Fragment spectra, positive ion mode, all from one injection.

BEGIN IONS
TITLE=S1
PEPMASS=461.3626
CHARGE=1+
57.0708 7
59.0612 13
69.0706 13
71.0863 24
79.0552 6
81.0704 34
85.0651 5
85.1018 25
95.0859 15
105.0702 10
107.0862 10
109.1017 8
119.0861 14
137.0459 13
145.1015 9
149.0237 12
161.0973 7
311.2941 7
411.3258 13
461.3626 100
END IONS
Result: Ion formula probably C29H49O4+. It comes off at 7.2 min.
Assigned peaks: 461.3626 C29H49O4+ (precursor); 161.0973 C11H13O+; 149.0237 C8H5O3+; 145.1015 C11H13+; 119.0861 C9H11+; 109.1017 C8H13+; 107.0862 C8H11+; 105.0702 C8H9+; 95.0859 C7H11+; 85.1018 C6H13+; 85.0651 C5H9O+; 81.0704 C6H9+; 79.0552 C6H7+; 71.0863 C5H11+; 69.0706 C5H9+; 57.0708 C4H9+

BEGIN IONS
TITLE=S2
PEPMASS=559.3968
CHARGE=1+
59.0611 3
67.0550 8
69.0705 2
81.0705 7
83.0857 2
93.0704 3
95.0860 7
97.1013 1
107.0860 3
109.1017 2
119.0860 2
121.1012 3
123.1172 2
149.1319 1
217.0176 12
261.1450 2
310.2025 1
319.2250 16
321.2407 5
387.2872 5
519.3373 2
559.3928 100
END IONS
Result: Small ions: 123.1172 C9H15+, 121.1012 C9H13+, 119.0860 C9H11+, 109.1017 C8H13+, 107.0860 C8H11+, 97.1013 C7H13+, 95.0860 C7H11+, 93.0704 C7H9+, 83.0857 C6H11+, 81.0705 C6H9+, 69.0705 C5H9+, 67.0550 C5H7+, 59.0611 C2H7N2+. Formula: undetermined. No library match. It comes off at 7.0 min.

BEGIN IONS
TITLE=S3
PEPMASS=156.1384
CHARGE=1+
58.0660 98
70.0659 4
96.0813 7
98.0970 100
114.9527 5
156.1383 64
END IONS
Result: Tentatively Triacetonamine, CC1(C)CC(=O)CC(C)(C)N1 (C9H17NO, [M+H]+). It comes off at 7.2 min.
Candidates for C9H17NO [M+H]+, with the chance of each: Triacetonamine, CC1(C)CC(=O)CC(C)(C)N1, p=0.66; something else, p=0.34
Assigned peaks: 156.1383 C9H18NO+ (precursor); 98.0970 C6H12N+; 96.0813 C6H10N+; 70.0659 C4H8N+; 58.0660 C3H8N+

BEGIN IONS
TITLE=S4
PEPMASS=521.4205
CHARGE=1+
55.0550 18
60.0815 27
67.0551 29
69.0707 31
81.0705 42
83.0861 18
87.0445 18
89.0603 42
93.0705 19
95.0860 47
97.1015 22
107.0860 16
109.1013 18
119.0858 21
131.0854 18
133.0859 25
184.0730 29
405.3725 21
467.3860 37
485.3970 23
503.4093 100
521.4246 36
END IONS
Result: Ion formula probably C32H57O5+. A better scan would help confirm this. It comes off at 7.1 min.
Assigned peaks: 521.4246 C32H57O5+ (precursor); 184.0730 C9H12O4+•; 131.0854 C10H11+; 119.0858 C9H11+; 109.1013 C8H13+; 107.0860 C8H11+; 97.1015 C7H13+; 95.0860 C7H11+; 93.0705 C7H9+; 87.0445 C4H7O2+; 83.0861 C6H11+; 81.0705 C6H9+; 69.0707 C5H9+; 67.0551 C5H7+; 55.0550 C4H7+

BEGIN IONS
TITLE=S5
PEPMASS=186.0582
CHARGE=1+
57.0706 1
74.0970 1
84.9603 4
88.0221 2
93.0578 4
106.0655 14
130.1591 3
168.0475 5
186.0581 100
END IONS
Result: Ion formula probably C8H12NO2S+. It comes off at 7.1 min.
Assigned peaks: 186.0581 C8H12NO2S+ (precursor); 168.0475 C8H10NOS+; 106.0655 C7H8N+; 93.0578 C6H7N+•; 88.0221 C3H6NS+; 57.0706 C4H9+

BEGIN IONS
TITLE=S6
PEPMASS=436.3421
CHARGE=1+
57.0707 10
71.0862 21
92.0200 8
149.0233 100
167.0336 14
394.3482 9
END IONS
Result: Likely formula C26H42O4 ([M+NH4]+, ion C26H46NO4+). Class: Benzene and substituted derivatives. It comes off at 7.1 min.
Candidates for C26H42O4 [M+NH4]+, with the chance of each: Dinonyl phthalate, CCCCCCCCCOC(=O)c1ccccc1C(=O)OCCCCCCCCC, p=0.11; Octyl decyl phthalate, CCCCCCCCCCOC(=O)c1ccccc1C(=O)OCCCCCCCC, p=0.05; 1-O-heptyl 2-O-undecyl benzene-1,2-dicarboxylate, CCCCCCCCCCCOC(=O)c1ccccc1C(=O)OCCCCCCC, p=0.04; bis(2-ethylheptyl) benzene-1,2-dicarboxylate, CCCCCC(CC)COC(=O)c1ccccc1C(=O)OCC(CC)CCCCC, p=0.03; something else, p=0.77
Assigned peaks: 167.0336 C8H7O4+; 149.0233 C8H5O3+; 71.0862 C5H11+; 57.0707 C4H9+

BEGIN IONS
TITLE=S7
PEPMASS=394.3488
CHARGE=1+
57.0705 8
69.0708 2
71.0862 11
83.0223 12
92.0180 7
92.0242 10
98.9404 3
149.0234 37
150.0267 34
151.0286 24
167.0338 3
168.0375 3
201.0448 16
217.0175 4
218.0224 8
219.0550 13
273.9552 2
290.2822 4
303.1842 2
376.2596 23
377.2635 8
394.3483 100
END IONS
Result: Small ions: 149.0234 C8H5O3+, 92.0242 C4H2N3+, 71.0862 C5H11+, 57.0705 C4H9+. Formula: undetermined. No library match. It comes off at 7.2 min.

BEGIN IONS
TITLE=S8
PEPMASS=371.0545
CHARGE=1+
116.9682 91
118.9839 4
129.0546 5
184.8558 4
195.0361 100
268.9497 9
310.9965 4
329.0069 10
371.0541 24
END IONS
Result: Reads as metal adduct ion. It comes off at 7.2 min.

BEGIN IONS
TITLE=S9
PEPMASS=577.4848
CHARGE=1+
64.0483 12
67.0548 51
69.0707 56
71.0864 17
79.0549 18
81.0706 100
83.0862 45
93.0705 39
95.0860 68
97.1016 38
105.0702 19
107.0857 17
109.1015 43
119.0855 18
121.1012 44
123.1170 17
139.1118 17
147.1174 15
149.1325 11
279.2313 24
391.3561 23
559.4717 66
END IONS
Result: Tentatively the lipid FA 36:3;O4 (C36H66O6, [M+H-H2O]+). It comes off at 7.1 min.
Assigned peaks: 149.1325 C11H17+; 147.1174 C11H15+; 139.1118 C9H15O+; 123.1170 C9H15+; 121.1012 C9H13+; 119.0855 C9H11+; 109.1015 C8H13+; 107.0857 C8H11+; 105.0702 C8H9+; 97.1016 C7H13+; 95.0860 C7H11+; 93.0705 C7H9+; 83.0862 C6H11+; 81.0706 C6H9+; 79.0549 C6H7+; 71.0864 C5H11+; 69.0707 C5H9+; 67.0548 C5H7+

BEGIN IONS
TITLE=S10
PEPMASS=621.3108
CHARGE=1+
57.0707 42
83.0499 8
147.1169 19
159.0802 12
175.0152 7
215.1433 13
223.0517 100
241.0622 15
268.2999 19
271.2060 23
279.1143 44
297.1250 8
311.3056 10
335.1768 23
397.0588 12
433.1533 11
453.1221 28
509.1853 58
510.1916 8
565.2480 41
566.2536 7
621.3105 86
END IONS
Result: Likely formula C33H50O7P2 ([M+H]+, ion C33H51O7P2+). It comes off at 7.1 min.

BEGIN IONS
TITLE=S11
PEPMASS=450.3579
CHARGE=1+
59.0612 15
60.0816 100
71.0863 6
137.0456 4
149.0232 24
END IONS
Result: Ion formula probably C27H48NO4+. This ion alone may not settle the call. It comes off at 7.1 min.
Assigned peaks: 149.0232 C8H5O3+; 71.0863 C5H11+

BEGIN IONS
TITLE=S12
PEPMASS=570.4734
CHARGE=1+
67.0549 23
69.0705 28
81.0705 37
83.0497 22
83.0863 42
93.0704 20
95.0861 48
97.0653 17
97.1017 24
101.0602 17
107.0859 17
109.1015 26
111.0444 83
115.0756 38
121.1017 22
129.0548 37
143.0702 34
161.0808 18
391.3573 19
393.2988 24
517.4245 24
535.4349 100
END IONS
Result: Small ions: 129.0548 C6H9O3+, 121.1017 C9H13+, 115.0756 C6H11O2+, 111.0444 C6H7O2+, 109.1015 C8H13+, 107.0859 C8H11+, 101.0602 C5H9O2+, 97.1017 C7H13+, 97.0653 C6H9O+, 95.0861 C7H11+, 93.0704 C7H9+, 83.0863 C6H11+, 83.0497 C5H7O+, 81.0705 C6H9+, 69.0705 C5H9+, 67.0549 C5H7+. Formula: undetermined. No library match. It comes off at 7.1 min.

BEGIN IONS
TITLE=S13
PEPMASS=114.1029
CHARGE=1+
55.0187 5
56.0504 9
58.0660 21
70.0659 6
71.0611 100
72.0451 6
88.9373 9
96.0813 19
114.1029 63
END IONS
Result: Likely formula C5H11N3 ([M+H]+, ion C5H12N3+). It comes off at 7.2 min.
Assigned peaks: 114.1029 C5H12N3+ (precursor); 71.0611 C3H7N2+; 70.0659 C4H8N+; 58.0660 C3H8N+; 56.0504 C3H6N+

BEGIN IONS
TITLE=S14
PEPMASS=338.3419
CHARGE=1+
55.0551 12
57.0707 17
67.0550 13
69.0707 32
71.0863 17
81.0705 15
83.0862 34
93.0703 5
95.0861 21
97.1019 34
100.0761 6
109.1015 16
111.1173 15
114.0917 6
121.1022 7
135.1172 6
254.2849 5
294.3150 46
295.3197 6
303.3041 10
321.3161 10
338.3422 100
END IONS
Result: Tentatively the lipid FA 22:1 amide (C22H43NO, [M+H]+). It comes off at 7.2 min.
Assigned peaks: 338.3422 C22H44NO+ (precursor); 321.3161 C22H41O+; 254.2849 C17H36N+; 135.1172 C10H15+; 121.1022 C9H13+; 114.0917 C6H12NO+; 111.1173 C8H15+; 109.1015 C8H13+; 100.0761 C5H10NO+; 97.1019 C7H13+; 95.0861 C7H11+; 93.0703 C7H9+; 83.0862 C6H11+; 81.0705 C6H9+; 71.0863 C5H11+; 69.0707 C5H9+; 67.0550 C5H7+; 57.0707 C4H9+; 55.0551 C4H7+

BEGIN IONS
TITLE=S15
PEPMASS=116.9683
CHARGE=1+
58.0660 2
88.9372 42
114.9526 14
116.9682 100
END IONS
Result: Reads as inorganic or metal-containing ion. It comes off at 7.0 min.

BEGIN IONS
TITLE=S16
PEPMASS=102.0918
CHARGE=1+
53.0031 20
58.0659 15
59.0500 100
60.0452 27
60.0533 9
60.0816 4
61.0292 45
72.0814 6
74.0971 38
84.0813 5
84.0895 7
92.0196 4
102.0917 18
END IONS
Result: Ion formula probably C5H12NO+. Possibly formed in the source. It comes off at 7.1 min.
Assigned peaks: 102.0917 C5H12NO+ (precursor); 84.0813 C5H10N+; 74.0971 C4H12N+; 72.0814 C4H10N+; 60.0816 C3H10N+; 60.0452 C2H6NO+; 59.0500 C3H7O+; 58.0659 C3H8N+

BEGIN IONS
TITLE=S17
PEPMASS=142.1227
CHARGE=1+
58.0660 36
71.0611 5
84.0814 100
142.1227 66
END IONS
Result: Likely formula C8H15NO ([M+H]+, ion C8H16NO+). It comes off at 7.1 min.
Assigned peaks: 142.1227 C8H16NO+ (precursor); 84.0814 C5H10N+; 58.0660 C3H8N+

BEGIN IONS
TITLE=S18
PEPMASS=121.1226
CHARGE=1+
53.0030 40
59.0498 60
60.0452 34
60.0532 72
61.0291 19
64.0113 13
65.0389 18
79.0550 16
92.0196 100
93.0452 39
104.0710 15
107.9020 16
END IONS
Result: Formula: undetermined. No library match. It comes off at 7.1 min.

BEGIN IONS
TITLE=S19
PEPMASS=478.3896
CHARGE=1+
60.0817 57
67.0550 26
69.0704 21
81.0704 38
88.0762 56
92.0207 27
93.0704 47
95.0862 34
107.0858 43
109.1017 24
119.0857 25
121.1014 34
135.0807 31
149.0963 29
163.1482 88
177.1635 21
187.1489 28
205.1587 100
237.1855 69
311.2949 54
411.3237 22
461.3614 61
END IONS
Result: Ion formula probably C29H52NO4+. It comes off at 7.2 min.
Assigned peaks: 311.2949 C20H39O2+; 237.1855 C15H25O2+; 205.1587 C14H21O+; 187.1489 C14H19+; 177.1635 C13H21+; 163.1482 C12H19+; 149.0963 C10H13O+; 135.0807 C9H11O+; 121.1014 C9H13+; 119.0857 C9H11+; 109.1017 C8H13+; 107.0858 C8H11+; 95.0862 C7H11+; 93.0704 C7H9+; 81.0704 C6H9+; 69.0704 C5H9+; 67.0550 C5H7+

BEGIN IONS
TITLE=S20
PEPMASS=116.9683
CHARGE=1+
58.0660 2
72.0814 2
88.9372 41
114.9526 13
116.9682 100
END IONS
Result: Reads as inorganic or metal-containing ion. It comes off at 7.1 min.

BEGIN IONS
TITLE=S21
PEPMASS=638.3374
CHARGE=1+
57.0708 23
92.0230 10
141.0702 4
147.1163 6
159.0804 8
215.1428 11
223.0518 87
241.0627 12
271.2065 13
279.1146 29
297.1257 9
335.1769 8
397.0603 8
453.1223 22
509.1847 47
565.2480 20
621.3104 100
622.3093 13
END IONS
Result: Ion formula C33H54NO7P2+; adduct and structure open. It comes off at 7.1 min.

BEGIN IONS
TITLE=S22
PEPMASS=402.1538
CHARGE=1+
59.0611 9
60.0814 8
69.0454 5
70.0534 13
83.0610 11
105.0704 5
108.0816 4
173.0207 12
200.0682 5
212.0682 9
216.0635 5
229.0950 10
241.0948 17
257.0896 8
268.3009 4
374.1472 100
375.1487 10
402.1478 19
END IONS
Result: Small ions: 83.0610 C4H7N2+, 69.0454 C3H5N2+, 60.0814 C3H10N+, 59.0611 C2H7N2+. Formula: undetermined. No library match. It comes off at 7.2 min.

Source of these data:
Organism: Homo sapiens
MS platform: Q-Exactive MS
Study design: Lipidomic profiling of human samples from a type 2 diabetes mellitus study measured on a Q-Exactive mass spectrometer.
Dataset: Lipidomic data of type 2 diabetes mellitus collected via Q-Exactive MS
Keywords: metabolomics
